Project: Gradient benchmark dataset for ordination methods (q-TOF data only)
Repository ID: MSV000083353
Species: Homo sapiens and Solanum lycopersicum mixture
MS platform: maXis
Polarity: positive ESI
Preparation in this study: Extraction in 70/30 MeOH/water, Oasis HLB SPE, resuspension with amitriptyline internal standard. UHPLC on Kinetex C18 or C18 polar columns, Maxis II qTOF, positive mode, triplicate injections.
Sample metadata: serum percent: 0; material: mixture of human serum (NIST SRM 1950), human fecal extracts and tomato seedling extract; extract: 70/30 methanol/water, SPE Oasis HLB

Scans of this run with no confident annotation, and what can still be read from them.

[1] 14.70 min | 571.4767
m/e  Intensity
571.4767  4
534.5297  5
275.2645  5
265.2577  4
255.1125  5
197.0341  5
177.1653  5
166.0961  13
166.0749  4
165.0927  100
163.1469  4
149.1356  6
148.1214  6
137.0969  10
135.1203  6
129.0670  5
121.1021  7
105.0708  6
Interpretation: Fragments with one fitting formula: 137.0969 C9H13O+, 121.1021 C9H13+, 105.0708 C8H9+.

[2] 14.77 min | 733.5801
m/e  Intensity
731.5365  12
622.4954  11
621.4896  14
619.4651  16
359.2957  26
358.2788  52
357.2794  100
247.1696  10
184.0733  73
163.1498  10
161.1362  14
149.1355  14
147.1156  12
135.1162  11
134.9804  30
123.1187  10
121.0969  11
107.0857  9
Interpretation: Fragments with one fitting formula: 121.0969 C4H13N2O2+, 107.0857 C8H11+.

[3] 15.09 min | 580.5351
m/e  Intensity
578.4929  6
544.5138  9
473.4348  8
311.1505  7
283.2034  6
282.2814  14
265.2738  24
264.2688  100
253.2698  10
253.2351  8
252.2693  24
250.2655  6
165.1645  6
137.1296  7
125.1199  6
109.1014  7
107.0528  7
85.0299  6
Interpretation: Ion C36H70NO4+, likely [M+H]+ of C36H69NO4; structure open. (p = 0.80).
Assigned peaks: 109.1014: C8H13+ | 165.1645: C12H21+ | 252.2693: C17H34N+ | 264.2688: C18H34N+

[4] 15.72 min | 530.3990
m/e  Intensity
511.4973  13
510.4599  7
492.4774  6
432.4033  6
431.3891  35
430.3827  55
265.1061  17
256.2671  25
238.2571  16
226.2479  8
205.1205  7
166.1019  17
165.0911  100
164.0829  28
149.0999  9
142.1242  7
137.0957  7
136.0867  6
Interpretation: Fragments with one fitting formula: 136.0867 C7H10N3+. Tentative formulas, best first: C27H58NNaO5P+, score 0.45.
